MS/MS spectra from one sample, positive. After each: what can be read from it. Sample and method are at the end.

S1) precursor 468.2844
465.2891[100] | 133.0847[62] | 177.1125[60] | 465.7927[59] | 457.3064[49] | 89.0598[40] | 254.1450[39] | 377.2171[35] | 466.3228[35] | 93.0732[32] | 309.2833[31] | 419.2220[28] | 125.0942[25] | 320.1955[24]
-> By mass alone: 89.0598 C4H9O2+. Observed at 6.5 min.

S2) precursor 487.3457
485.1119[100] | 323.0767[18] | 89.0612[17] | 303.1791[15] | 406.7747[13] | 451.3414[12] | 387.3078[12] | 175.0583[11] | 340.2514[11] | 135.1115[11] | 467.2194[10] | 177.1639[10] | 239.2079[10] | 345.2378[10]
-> By mass alone: 135.1115 C5H15N2O2+, 89.0612 C4H9O2+. Observed at 7.0 min.

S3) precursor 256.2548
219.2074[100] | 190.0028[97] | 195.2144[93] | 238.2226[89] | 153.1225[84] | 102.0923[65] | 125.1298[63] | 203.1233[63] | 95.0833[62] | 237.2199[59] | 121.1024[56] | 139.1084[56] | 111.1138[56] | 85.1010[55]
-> No annotation. Observed at 7.1 min.

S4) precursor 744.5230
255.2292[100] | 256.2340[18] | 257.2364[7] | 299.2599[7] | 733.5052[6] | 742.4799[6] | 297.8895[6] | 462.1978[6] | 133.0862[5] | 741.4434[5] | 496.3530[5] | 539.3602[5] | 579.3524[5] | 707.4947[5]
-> Formula candidates: C40H75NO9P+, score 0.09. Observed at 7.3 min.

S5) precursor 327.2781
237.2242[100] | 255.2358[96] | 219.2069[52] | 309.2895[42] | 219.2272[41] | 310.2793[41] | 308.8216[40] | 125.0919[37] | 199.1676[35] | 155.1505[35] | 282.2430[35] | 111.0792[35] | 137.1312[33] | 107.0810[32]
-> Unassigned. Observed at 7.7 min.

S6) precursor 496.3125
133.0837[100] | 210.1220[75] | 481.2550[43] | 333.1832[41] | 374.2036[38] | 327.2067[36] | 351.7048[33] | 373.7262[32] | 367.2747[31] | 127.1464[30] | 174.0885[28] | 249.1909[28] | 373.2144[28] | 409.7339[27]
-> By mass alone: 127.1464 C9H19+. Observed at 7.7 min.

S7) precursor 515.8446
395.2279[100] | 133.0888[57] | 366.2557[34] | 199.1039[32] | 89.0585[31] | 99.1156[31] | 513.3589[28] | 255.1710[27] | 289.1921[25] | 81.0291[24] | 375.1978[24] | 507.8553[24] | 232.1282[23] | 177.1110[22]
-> By mass alone: 99.1156 C7H15+, 89.0585 C4H9O2+. Observed at 7.7 min.

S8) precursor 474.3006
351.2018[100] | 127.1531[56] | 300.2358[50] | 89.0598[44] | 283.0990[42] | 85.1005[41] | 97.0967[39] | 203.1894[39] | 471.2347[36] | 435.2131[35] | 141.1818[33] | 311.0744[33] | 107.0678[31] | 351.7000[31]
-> By mass alone: 89.0598 C4H9O2+, 85.1005 C6H13+. Observed at 7.7 min.

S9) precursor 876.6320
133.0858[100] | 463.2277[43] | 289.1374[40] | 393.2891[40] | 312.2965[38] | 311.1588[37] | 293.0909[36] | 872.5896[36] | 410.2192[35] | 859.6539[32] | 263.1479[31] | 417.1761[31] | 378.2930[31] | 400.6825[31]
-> Unknown. Observed at 7.7 min.

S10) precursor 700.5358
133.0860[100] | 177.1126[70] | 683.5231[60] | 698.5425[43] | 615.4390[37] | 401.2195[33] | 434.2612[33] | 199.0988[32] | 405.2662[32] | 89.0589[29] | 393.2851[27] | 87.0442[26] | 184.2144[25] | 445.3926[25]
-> By mass alone: 89.0589 C4H9O2+, 87.0442 C4H7O2+. Observed at 7.8 min.

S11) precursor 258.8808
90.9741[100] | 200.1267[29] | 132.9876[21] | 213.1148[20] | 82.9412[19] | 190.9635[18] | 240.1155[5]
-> Reads as inorganic or metal-containing ion. This scan alone may not settle the call. (p = 0.73). Observed at 9.7 min.

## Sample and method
Sample origin: Homo sapiens
Acquired on: maXis
Preparation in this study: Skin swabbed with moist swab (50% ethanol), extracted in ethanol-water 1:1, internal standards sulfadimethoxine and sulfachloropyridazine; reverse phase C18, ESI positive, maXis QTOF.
Clinical group: healthy
Method: C18 reverse phase, ESI positive, maXis
Extract: ethanol-water 1:1
Material: facial skin swab
Project: Shiseido skin samples
Tags: skin, beauty products
